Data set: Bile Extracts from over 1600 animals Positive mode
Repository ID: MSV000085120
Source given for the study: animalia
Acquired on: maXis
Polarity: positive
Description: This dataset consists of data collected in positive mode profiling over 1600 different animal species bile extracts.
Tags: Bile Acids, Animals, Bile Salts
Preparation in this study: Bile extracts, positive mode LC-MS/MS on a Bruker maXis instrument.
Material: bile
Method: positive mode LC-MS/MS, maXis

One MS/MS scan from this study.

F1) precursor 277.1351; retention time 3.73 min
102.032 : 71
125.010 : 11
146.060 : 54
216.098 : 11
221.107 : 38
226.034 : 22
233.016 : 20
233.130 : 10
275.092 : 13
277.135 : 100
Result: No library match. No confident formula.
